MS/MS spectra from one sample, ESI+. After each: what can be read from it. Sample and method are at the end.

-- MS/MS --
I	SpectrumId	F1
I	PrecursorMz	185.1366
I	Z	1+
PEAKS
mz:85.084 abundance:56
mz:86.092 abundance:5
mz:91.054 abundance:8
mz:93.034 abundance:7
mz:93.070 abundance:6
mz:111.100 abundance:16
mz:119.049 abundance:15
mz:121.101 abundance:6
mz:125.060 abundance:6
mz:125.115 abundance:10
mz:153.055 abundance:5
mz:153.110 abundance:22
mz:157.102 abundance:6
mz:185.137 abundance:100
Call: Neutral losses: CH4O to 153.110, C2H4O2 to 125.115. No confident formula. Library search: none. RT = 184 s

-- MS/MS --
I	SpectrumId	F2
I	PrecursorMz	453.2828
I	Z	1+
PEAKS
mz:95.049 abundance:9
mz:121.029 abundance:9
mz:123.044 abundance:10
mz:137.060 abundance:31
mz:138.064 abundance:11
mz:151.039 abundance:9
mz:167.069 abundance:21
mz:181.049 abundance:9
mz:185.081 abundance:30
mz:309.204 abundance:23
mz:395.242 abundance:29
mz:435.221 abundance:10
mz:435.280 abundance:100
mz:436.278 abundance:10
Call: Ion formula probably C23H42NaO7+. The call may need more than this one scan. RT = 187 s

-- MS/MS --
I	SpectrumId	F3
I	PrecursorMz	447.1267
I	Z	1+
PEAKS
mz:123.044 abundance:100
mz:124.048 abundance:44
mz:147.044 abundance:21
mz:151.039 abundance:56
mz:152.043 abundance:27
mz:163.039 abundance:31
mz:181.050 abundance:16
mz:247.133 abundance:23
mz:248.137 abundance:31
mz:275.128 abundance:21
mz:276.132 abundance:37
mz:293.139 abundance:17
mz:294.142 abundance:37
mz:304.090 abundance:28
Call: Ion formula probably C20H24NaO10+. A better scan would help confirm this. Confidence 0.80. RT = 177 s.
Peak assignments: 123.044: C7H7O2+; 147.044: C9H7O2+; 151.039: C8H7O3+; 163.039: C9H7O3+; 181.050: C9H9O4+; 247.133: C15H19O3+; 275.128: C16H19O4+; 293.139: C16H21O5+

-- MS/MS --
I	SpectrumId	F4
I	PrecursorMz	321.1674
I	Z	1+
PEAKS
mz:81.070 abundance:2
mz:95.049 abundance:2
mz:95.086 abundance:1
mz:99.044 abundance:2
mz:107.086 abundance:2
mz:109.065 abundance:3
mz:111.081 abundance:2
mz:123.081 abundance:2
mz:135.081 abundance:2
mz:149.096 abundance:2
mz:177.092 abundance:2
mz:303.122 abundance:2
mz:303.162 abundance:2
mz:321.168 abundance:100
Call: Ion formula probably C16H26NaO5+. Another ion of the same compound would help confirm this. Confidence 0.72. RT = 182 s.
Peak assignments: 81.070: C6H9+; 95.049: C6H7O+; 95.086: C7H11+; 99.044: C5H7O2+; 107.086: C8H11+; 109.065: C7H9O+; 111.081: C7H11O+; 149.096: C10H13O+; 177.092: C11H13O2+; 321.168: C16H26NaO5+ (precursor)

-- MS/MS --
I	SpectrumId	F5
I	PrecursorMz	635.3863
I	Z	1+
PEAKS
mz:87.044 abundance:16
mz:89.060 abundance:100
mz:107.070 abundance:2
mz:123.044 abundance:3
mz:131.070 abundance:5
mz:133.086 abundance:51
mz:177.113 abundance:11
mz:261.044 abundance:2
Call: Likely HO-PEG14-OH, OCCOCCOCCOCCOCCOCCOCCOCCOCCOCCOCCOCCOCCOCCO or a close isomer (C28H58O15, [M+H]+). Likely class: Organooxygen compounds. Confidence 0.81. RT = 186 s.
Structure candidates for C28H58O15 [M+H]+, most likely first: 42% HO-PEG14-OH, OCCOCCOCCOCCOCCOCCOCCOCCOCCOCCOCCOCCOCCOCCO; 58% other
Peak assignments: 87.044: C4H7O2+; 89.060: C4H9O2+; 131.070: C6H11O3+; 177.113: C8H17O4+

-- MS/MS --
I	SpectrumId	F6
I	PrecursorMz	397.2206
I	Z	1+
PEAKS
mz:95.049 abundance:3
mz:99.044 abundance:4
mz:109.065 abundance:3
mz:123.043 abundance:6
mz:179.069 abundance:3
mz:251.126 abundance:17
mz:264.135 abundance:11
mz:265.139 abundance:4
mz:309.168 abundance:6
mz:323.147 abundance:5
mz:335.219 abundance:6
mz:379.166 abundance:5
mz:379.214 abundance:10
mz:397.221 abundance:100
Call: Small ions: 109.065 C7H9O+, 99.044 C5H7O2+. No confident formula. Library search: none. RT = 187 s

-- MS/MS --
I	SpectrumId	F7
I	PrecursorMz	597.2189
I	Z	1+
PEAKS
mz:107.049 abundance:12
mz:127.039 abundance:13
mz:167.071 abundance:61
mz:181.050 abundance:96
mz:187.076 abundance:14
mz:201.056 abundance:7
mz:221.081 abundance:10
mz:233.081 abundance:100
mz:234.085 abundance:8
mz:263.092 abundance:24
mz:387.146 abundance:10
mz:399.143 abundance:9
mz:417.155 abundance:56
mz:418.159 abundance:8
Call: Tentatively COc1cc(C(=O)C2COC(c3cc(OC)c(OC4OC(CO)C(O)C(O)C4O)c(OC)c3)C2CO)cc(OC)c1O or a related isomer (C28H36O14, [M+H]+). Likely class: Lignan glycosides. Confidence 0.51. RT = 179 s.
Peak assignments: 107.049: C7H7O+; 127.039: C6H7O3+; 167.071: C9H11O3+; 181.050: C9H9O4+; 187.076: C12H11O2+; 201.056: C12H9O3+; 221.081: C12H13O4+; 233.081: C13H13O4+; 263.092: C14H15O5+; 387.146: C21H23O7+; 399.143: C22H23O7+; 417.155: C22H25O8+

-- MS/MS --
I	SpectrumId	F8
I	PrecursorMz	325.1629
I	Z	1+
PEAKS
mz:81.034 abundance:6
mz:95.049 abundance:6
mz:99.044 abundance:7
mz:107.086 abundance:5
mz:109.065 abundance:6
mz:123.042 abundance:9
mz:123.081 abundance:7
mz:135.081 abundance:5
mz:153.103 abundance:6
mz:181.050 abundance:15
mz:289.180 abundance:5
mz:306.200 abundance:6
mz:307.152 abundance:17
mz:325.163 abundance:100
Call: Ion formula probably C15H26NaO6+. A better scan would help confirm this. Confidence 0.73. RT = 189 s.
Peak assignments: 81.034: C5H5O+; 95.049: C6H7O+; 99.044: C5H7O2+; 107.086: C8H11+; 109.065: C7H9O+; 123.042: C5H8NaO2+; 307.152: C15H24NaO5+ (H2O lost); 325.163: C15H26NaO6+ (precursor)

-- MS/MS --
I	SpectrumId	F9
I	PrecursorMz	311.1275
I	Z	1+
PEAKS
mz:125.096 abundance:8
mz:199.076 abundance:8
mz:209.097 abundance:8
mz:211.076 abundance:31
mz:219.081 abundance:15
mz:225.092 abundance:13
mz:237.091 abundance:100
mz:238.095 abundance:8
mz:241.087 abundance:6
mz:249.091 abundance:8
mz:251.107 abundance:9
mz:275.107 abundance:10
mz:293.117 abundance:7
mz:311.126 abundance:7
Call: Ion C19H19O4+, likely [M+H]+ of C19H18O4; structure open. Confidence 0.85. RT = 178 s.
Structure candidates for C19H18O4 [M+H]+, most likely first: 18% O=C1CCc2ccc(O)c(c2)-c2cc(ccc2O)CCC2OC12; 7% O=C1C=CCCc2ccc(O)c(c2)-c2cc(ccc2O)CC1O; 5% O=C1Cc2ccc(O)c(c2)-c2cc(ccc2O)CCCC2OC12; 3% O=C1C=CC(O)Cc2ccc(O)c(c2)-c2cc(ccc2O)CC1; 67% other
Peak assignments: 199.076: C13H11O2+; 209.097: C15H13O+; 211.076: C14H11O2+; 219.081: C16H11O+ (C3H8O3 lost); 225.092: C15H13O2+ (C4H6O2 lost); 237.091: C16H13O2+ (C3H6O2 lost); 241.087: C15H13O3+ (C4H6O lost); 249.091: C17H13O2+ (C2H6O2 lost); 251.107: C17H15O2+ (C2H4O2 lost); 275.107: C19H15O2+ (2 H2O lost); 293.117: C19H17O3+ (H2O lost); 311.126: C19H19O4+ (precursor)

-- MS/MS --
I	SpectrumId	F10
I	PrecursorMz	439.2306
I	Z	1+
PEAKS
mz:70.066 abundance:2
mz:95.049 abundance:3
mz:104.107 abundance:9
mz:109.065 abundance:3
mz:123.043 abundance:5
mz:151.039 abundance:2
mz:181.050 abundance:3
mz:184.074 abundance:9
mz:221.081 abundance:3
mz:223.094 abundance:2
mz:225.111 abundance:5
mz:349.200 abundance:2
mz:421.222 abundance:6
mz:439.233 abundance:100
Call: Neutral losses: H2O to 421.222. Small ions: 109.065 C7H9O+, 104.107 C5H14NO+, 95.049 C6H7O+, 70.066 C4H8N+. Possible markers: 104.107 (choline), 70.066 (proline immonium). No confident formula. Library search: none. RT = 187 s

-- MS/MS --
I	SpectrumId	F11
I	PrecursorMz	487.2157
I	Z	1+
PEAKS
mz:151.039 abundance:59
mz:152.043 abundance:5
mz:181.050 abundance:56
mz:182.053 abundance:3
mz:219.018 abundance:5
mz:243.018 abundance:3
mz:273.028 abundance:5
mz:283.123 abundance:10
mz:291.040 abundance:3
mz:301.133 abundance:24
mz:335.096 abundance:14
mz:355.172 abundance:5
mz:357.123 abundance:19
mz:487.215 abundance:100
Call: Ion formula probably C21H36NaO11+. Confidence 0.51. RT = 178 s.
Peak assignments: 151.039: C8H7O3+; 181.050: C9H9O4+; 355.172: C16H28NaO7+; 487.215: C21H36NaO11+ (precursor)

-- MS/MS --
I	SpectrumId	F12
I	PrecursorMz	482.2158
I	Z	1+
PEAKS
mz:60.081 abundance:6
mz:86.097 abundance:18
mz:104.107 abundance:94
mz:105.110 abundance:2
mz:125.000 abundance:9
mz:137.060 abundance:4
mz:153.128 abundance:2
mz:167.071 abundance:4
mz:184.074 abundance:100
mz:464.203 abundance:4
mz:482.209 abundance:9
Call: Ion formula probably C20H37NO10P+. Confidence 0.70. RT = 182 s.
Peak assignments: 60.081: C3H10N+; 86.097: C5H12N+; 104.107: C5H14NO+; 125.000: C2H6O4P+; 184.074: C5H15NO4P+

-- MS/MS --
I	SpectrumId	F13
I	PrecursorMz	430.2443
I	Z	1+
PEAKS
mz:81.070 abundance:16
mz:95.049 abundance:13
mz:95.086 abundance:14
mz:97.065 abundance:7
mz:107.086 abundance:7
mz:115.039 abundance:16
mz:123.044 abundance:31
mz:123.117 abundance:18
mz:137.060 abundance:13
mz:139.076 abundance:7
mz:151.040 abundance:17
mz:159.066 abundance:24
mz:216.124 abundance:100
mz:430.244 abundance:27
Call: Ion formula probably C21H36NO8+. Confidence 0.60. RT = 187 s.
Peak assignments: 81.070: C6H9+; 95.049: C6H7O+; 95.086: C7H11+; 97.065: C6H9O+; 107.086: C8H11+; 115.039: C5H7O3+; 123.044: C7H7O2+; 123.117: C9H15+; 137.060: C8H9O2+; 139.076: C8H11O2+; 151.040: C8H7O3+; 159.066: C7H11O4+; 216.124: C10H18NO4+; 430.244: C21H36NO8+ (precursor)

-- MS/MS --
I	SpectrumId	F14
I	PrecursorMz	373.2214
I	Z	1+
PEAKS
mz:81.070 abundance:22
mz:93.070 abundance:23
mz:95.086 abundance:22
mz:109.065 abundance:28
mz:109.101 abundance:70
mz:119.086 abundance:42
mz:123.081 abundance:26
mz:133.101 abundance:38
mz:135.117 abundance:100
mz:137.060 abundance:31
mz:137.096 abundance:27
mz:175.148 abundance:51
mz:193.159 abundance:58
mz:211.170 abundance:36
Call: Ion C19H33O7+, likely [M+H]+ of C19H32O7; structure open. Likely class: Fatty Acyls. Confidence 0.92. RT = 187 s.
Structure candidates for C19H32O7 [M+H]+, most likely first: 12% CC1=CC(=O)CC(C)(C)C1CCC(C)OC1OC(CO)C(O)C(O)C1O; 88% other
Peak assignments: 81.070: C6H9+; 93.070: C7H9+; 95.086: C7H11+; 109.065: C7H9O+; 109.101: C8H13+; 119.086: C9H11+; 135.117: C10H15+; 137.060: C8H9O2+; 137.096: C9H13O+; 175.148: C13H19+; 193.159: C13H21O+; 211.170: C13H23O2+

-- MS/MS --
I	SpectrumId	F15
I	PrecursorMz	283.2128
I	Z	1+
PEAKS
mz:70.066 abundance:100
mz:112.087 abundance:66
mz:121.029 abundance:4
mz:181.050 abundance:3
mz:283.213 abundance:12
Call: Ranked ion formulas (unconfirmed): C14H27N4O2+ 0.61. Top candidate: [M+H]+ of C14H26N4O2. If C14H27N4O2+: main product ions: 112.087 C5H10N3+, 70.066 C4H8N+. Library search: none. RT = 177 s

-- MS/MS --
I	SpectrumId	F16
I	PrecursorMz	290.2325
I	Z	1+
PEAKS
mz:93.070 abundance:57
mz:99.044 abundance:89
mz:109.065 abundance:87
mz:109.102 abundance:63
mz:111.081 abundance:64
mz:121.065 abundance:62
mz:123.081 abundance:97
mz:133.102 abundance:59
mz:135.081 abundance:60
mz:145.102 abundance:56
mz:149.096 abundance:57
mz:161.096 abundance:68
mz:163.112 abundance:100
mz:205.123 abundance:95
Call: Ion C15H32NO4+, likely [M+NH4]+ of C15H28O4; structure open. A better scan would help confirm this. Confidence 0.72. RT = 180 s.
Peak assignments: 93.070: C7H9+; 99.044: C5H7O2+; 109.065: C7H9O+; 109.102: C8H13+; 111.081: C7H11O+; 121.065: C8H9O+; 145.102: C11H13+; 149.096: C10H13O+

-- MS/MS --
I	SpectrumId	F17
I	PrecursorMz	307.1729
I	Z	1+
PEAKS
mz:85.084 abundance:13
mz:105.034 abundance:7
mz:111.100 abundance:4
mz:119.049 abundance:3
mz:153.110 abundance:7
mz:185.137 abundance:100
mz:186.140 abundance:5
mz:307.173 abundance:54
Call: Ranked ion formulas (unconfirmed): C18H27O2S+ 0.53. Top candidate: [M+H]+ of C18H26O2S. If C18H27O2S+: main product ions: 185.137 C11H21S+, 105.034 C7H5O+. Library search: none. RT = 184 s

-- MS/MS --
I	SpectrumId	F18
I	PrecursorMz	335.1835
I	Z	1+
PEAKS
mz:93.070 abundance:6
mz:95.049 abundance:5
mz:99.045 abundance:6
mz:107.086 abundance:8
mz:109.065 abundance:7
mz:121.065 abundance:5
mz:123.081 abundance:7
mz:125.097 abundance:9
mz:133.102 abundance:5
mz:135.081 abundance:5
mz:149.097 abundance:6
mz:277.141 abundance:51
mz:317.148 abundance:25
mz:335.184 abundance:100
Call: [M+Na]+ of C17H28O5; best candidate, uncertain: Arteether, CCOC1OC2OC3(C)CCC4C(C)CCC(C1C)C24OO3. A better scan would help confirm this. Confidence 0.54. RT = 188 s.
Structure candidates for C17H28O5 [M+Na]+, most likely first: 54% Arteether, CCOC1OC2OC3(C)CCC4C(C)CCC(C1C)C24OO3; 46% other
Peak assignments: 93.070: C7H9+; 95.049: C6H7O+; 99.045: C5H7O2+; 107.086: C8H11+; 109.065: C7H9O+; 121.065: C8H9O+; 149.097: C10H13O+; 277.141: C14H22NaO4+ (C3H6O lost); 335.184: C17H28NaO5+ (precursor)

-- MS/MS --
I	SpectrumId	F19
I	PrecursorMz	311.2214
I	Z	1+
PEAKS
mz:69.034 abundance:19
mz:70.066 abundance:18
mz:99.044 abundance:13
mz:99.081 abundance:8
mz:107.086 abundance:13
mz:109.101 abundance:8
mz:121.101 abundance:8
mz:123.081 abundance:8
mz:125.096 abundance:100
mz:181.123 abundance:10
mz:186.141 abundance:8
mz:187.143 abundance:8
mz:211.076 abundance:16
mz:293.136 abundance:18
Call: Small ions: 109.101 C8H13+, 107.086 C8H11+, 99.081 C6H11O+, 99.044 C5H7O2+, 70.066 C4H8N+, 69.034 C4H5O+. Possible markers: 70.066 (proline immonium). No confident formula. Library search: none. RT = 182 s

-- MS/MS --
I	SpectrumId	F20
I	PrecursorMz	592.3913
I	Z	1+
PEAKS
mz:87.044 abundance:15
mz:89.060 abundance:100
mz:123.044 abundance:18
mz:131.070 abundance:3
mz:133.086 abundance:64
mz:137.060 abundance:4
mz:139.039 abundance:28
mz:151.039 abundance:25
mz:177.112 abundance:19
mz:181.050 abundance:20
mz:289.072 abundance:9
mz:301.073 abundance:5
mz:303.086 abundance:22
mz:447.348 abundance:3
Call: Ion C26H58NO13+, likely [M+NH4]+ of C26H54O13; structure open. Likely class: Organooxygen compounds. Confidence 0.83. RT = 177 s.
Structure candidates for C26H54O13 [M+NH4]+, most likely first: 30% CCOCCOCCOCCOCCOCCOCCOCCOCCOCCOCCOCCOCCO; 14% OCCOCCOCCOCCOCCOCCCCOCCOCCOCCOCCOCCOCCO; 56% other
Peak assignments: 87.044: C4H7O2+; 89.060: C4H9O2+; 123.044: C7H7O2+; 137.060: C8H9O2+; 139.039: C7H7O3+; 151.039: C8H7O3+; 177.112: C8H17O4+; 181.050: C9H9O4+

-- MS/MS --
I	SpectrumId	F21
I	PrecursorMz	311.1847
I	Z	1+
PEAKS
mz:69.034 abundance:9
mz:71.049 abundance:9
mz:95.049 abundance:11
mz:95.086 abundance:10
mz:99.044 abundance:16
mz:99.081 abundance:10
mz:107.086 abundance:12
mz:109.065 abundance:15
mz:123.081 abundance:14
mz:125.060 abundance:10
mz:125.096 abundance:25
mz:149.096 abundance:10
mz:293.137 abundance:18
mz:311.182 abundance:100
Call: Small ions: 125.060 C7H9O2+, 109.065 C7H9O+, 107.086 C8H11+, 99.081 C6H11O+, 99.044 C5H7O2+, 95.086 C7H11+, 95.049 C6H7O+, 71.049 C4H7O+, 69.034 C4H5O+. No confident formula. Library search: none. RT = 188 s

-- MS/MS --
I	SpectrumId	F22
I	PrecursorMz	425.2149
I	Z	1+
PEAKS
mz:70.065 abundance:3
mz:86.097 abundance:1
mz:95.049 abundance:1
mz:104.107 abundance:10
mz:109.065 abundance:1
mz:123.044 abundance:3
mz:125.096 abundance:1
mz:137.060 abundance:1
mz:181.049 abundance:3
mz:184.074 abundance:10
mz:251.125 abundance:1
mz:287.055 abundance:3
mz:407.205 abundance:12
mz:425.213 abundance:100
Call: Neutral losses: H2O to 407.205. Small ions: 104.107 C5H14NO+, 95.049 C6H7O+, 86.097 C5H12N+, 70.065 C4H8N+. Possible markers: 104.107 (choline), 70.065 (proline immonium). No confident formula. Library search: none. RT = 176 s

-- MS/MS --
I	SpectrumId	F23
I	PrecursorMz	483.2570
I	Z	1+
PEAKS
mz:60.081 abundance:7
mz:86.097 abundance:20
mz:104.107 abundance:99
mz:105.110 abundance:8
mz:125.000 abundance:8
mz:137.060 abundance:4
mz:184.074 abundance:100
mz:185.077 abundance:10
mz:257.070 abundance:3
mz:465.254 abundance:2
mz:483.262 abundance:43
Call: Small ions: 104.107 C5H14NO+, 86.097 C5H12N+, 60.081 C3H10N+. Possible markers: 104.107 (choline). No confident formula. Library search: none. RT = 182 s

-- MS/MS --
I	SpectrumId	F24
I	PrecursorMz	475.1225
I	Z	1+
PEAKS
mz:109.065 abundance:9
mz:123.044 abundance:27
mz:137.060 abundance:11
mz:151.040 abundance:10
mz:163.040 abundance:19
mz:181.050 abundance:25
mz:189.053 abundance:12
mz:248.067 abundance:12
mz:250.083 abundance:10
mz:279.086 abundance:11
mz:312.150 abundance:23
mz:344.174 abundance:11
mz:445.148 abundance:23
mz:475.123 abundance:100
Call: Small ions: 123.044 C7H7O2+, 109.065 C7H9O+. No confident formula. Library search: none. RT = 180 s

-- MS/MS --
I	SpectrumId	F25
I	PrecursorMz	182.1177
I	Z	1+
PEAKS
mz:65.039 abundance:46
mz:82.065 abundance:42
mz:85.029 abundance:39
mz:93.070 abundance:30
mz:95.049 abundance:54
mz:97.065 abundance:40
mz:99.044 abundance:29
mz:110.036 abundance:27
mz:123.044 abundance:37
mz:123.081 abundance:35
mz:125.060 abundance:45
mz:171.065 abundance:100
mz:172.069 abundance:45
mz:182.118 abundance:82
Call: The ion is C10H16NO2+. Confidence 0.99. RT = 184 s.
Peak assignments: 65.039: C5H5+; 82.065: C5H8N+; 85.029: C4H5O2+ (C6H11N lost); 93.070: C7H9+ (C3H7NO2 lost); 95.049: C6H7O+ (C4H9NO lost); 97.065: C6H9O+ (C4H7NO lost); 99.044: C5H7O2+ (C5H9N lost); 110.036: C6H6O2+•; 123.044: C7H7O2+ (C3H9N lost); 125.060: C7H9O2+ (C3H7N lost); 182.118: C10H16NO2+ (precursor)

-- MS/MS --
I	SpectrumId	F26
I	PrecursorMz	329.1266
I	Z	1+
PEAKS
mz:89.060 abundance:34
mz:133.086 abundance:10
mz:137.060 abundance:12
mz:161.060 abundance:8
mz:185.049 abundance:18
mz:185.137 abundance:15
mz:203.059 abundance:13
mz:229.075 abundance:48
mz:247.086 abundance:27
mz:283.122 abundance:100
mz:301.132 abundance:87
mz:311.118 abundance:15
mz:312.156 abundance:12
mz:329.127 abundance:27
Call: Likely metal adduct ion. Confidence 0.79. RT = 183 s

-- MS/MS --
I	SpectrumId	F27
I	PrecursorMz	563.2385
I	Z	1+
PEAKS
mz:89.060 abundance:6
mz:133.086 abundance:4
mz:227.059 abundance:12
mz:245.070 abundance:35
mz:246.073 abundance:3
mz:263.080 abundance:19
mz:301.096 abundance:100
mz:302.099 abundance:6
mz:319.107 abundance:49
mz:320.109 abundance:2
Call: Small ions: 89.060 C4H9O2+. Ranked ion formulas (unconfirmed): C31H35N2O8+ 0.11. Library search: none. RT = 188 s

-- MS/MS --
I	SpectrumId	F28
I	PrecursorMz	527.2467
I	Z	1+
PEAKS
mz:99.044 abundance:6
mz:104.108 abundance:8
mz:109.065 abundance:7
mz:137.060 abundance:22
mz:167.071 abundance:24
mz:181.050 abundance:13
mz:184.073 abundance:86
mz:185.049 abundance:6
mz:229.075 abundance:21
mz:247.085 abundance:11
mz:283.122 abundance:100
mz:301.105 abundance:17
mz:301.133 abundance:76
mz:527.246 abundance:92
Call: Small ions: 104.108 C5H14NO+. No confident formula. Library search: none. RT = 183 s

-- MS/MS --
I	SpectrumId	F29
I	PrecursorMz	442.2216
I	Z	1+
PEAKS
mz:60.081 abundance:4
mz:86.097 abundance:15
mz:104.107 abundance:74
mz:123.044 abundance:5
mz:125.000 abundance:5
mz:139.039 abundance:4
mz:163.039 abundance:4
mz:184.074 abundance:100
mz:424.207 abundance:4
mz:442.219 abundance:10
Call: Ion C18H37NO9P+, likely [M+H]+ of C18H36NO9P; structure open. Likely class: Glycerophospholipids. Confidence 0.90. RT = 183 s.
Peak assignments: 86.097: C5H12N+; 104.107: C5H14NO+; 123.044: C7H7O2+; 125.000: C2H6O4P+; 184.074: C5H15NO4P+; 442.219: C18H37NO9P+ (precursor)

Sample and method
Instrument: Q Exactive
Sample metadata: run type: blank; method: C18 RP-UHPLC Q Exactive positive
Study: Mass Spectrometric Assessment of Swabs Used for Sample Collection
